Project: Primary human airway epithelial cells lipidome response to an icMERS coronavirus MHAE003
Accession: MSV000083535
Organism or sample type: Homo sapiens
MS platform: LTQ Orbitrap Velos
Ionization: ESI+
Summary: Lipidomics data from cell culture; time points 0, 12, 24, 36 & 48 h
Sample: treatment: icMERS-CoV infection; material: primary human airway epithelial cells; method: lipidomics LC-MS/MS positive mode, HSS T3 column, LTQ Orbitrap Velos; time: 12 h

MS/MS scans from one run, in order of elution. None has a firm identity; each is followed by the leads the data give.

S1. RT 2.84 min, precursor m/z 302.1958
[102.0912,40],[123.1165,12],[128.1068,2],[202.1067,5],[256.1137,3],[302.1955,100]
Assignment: [M+H]+ of C15H27NO5; a weak lead is CC1(C)CC(OC(=O)CCC(=O)O)CC(C)(C)N1CCO or something close to it. Confidence 0.50.
Candidates for C15H27NO5 [M+H]+, with the chance of each: 0.30 CC1(C)CC(O)CC(C)(C)N1CCOC(=O)CCC(=O)O | 0.30 CC1(C)CC(OC(=O)CCC(=O)O)CC(C)(C)N1CCO | 0.40 not listed
Fragment ions: 102.0912 = C5H12NO+ | 123.1165 = C9H15+ | 128.1068 = C7H14NO+ | 202.1067 = C9H16NO4+ | 302.1955 = precursor

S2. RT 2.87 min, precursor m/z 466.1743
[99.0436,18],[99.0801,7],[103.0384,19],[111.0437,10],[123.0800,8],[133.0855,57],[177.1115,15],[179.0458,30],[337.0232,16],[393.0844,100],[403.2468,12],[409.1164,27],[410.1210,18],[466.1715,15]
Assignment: Tentative composition C19H34NO8P2+. This ion alone may not settle the call. Confidence 0.50.
Fragment ions: 99.0436 = C5H7O2+ | 99.0801 = C6H11O+ | 103.0384 = C4H7O3+ | 111.0437 = C6H7O2+ | 123.0800 = C8H11O+ | 133.0855 = C6H13O3+ | 177.1115 = C8H17O4+ | 179.0458 = C6H12O4P+ | 337.0232 = C11H15O8P2+ | 393.0844 = C15H23O8P2+ loss of C4H11N | 409.1164 = C16H27O8P2+ loss of C3H7N | 466.1715 = precursor

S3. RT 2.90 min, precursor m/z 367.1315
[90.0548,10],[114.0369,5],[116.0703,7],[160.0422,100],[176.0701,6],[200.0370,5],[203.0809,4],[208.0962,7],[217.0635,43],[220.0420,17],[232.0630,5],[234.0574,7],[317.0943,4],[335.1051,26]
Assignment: Likely COC(=O)C(NC(=O)Cc1ccccc1)C1NC(C(=O)O)C(C)(C)S1 (C17H22N2O5S, [M+H]+). Class: Carboxylic acids and derivatives. Confidence 0.72.
Candidates for C17H22N2O5S [M+H]+, with the chance of each: 0.72 COC(=O)C(NC(=O)Cc1ccccc1)C1NC(C(=O)O)C(C)(C)S1 | 0.28 not listed
Fragment ions: 90.0548 = C3H8NO2+ | 114.0369 = C5H8NS+ | 116.0703 = C5H10NO2+ | 160.0422 = C6H10NO2S+ (piece *C1NC(C(=O)O)C(C)(C)S1) | 176.0701 = C10H10NO2+ | 200.0370 = C8H10NO3S+ | 203.0809 = C11H11N2O2+ | 208.0962 = C11H14NO3+ (piece *C(NC(=O)Cc1ccccc1)C(=O)OC) | 220.0420 = C11H10NO2S+ | 232.0630 = C9H14NO4S+ (piece *C(C(=O)OC)C1NC(C(=O)O)C(C)(C)S1) | 234.0574 = C12H12NO2S+ | 317.0943 = C16H17N2O3S+ loss of CH6O2 | 335.1051 = C16H19N2O4S+ loss of CH4O

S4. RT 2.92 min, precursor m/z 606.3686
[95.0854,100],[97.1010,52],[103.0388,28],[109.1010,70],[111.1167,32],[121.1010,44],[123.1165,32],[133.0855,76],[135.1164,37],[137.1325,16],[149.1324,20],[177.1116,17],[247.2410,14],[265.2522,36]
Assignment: Low-mass fragments fit 149.1324 C11H17+, 137.1325 C10H17+, 135.1164 C10H15+, 123.1165 C9H15+, 121.1010 C9H13+, 111.1167 C8H15+, 109.1010 C8H13+, 103.0388 C4H7O3+, 97.1010 C7H13+, 95.0854 C7H11+.

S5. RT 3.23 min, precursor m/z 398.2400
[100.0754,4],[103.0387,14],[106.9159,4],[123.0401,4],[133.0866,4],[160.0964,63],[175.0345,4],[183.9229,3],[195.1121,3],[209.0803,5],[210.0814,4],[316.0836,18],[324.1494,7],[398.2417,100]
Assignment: Low-mass fragments fit 133.0866 C6H13O3+, 103.0387 C4H7O3+.

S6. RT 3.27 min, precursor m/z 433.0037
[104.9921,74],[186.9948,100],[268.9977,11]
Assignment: Likely salt cluster ion: C10H15O10Na6+. Confidence 0.87.

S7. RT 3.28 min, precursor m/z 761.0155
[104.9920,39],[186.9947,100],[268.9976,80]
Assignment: Likely salt cluster ion: C18H27O18Na10+. Confidence 0.85.

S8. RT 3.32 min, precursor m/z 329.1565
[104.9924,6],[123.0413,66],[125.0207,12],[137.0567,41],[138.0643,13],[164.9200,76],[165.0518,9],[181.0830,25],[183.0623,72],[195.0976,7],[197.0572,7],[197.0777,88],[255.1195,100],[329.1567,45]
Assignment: Tentative composition C14H26NaO7+. This scan alone may not settle the call. Confidence 0.70.
Fragment ions: 123.0413 = C5H8NaO2+ | 125.0207 = C4H6NaO3+ | 137.0567 = C6H10NaO2+ | 165.0518 = C7H10NaO3+ | 181.0830 = C8H14NaO3+ | 183.0623 = C7H12NaO4+ | 195.0976 = C9H16NaO3+ | 197.0777 = C8H14NaO4+ | 255.1195 = C11H20NaO5+ loss of C3H6O2 | 329.1567 = precursor

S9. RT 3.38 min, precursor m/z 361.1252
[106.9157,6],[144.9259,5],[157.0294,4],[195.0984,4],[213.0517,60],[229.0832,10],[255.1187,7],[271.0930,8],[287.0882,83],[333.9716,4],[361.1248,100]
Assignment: Mass differences fit C5H8O4 to 229.0832. Tentative formulas, best first: C17H22NaO7+ (score 0.35, explains 76%).

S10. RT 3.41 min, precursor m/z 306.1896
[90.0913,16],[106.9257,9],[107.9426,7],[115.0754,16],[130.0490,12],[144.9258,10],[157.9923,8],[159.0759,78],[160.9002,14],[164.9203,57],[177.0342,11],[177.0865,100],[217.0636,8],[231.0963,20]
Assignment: Low-mass fragments fit 130.0490 C5H8NO3+, 115.0754 C6H11O2+, 90.0913 C4H12NO+.

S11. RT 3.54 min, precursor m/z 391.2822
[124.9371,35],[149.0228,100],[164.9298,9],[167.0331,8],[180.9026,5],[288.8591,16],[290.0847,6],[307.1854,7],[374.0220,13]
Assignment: Tentative composition C24H39O4+. This scan alone may not settle the call. Confidence 0.69.
Fragment ions: 149.0228 = C8H5O3+ | 167.0331 = C8H7O4+

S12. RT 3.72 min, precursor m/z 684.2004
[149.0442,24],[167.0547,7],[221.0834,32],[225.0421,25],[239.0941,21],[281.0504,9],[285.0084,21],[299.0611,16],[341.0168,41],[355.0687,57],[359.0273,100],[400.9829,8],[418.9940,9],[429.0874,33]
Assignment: Reads as siloxane background ion. Confidence 0.95.

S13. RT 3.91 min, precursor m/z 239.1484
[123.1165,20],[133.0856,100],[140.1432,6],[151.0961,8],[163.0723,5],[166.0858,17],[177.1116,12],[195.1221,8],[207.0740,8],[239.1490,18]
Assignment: Likely pentaethylene glycol, OCCOCCOCCOCCOCCO (C10H22O6, [M+H]+). This scan alone may not settle the call. Confidence 0.71.
Candidates for C10H22O6 [M+H]+, with the chance of each: 0.71 pentaethylene glycol, OCCOCCOCCOCCOCCO | 0.29 not listed
Fragment ions: 123.1165 = C9H15+ | 133.0856 = C6H13O3+ (piece *CCOCCOCCO) | 151.0961 = C6H15O4+ (piece *OCCOCCOCCO) | 177.1116 = C8H17O4+ (piece *CCOCCOCCOCCO) | 195.1221 = C8H19O5+ loss of C2H4O | 239.1490 = precursor

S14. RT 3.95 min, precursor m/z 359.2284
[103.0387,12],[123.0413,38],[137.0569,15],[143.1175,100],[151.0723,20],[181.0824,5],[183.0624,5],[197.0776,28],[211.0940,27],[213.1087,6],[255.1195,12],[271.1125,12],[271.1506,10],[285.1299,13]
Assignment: Tentative composition C16H31N4O5+. This spectrum alone may not be enough to confirm it. Confidence 0.71.
Candidates for C16H30N4O5 [M+H]+, with the chance of each: 0.30 NCCCC(=O)NCCCC(=O)NCCCC(=O)NCCCC(=O)O | 0.70 not listed
Fragment ions: 103.0387 = C4H7O3+ | 143.1175 = C7H15N2O+ | 181.0824 = C5H13N2O5+ | 211.0940 = C9H13N3O3+• | 255.1195 = C11H17N3O4+• | 285.1299 = C12H19N3O5+•

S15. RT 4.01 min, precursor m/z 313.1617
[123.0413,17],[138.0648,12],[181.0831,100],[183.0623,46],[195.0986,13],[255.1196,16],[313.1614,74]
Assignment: Ion C14H26NaO6+, likely [M+Na]+ of C14H26O6; structure open. Confidence 0.88.
Fragment ions: 123.0413 = C5H8NaO2+ | 181.0831 = C8H14NaO3+ | 183.0623 = C7H12NaO4+ | 195.0986 = C9H16NaO3+ | 255.1196 = C11H20NaO5+ loss of C3H6O | 313.1614 = precursor
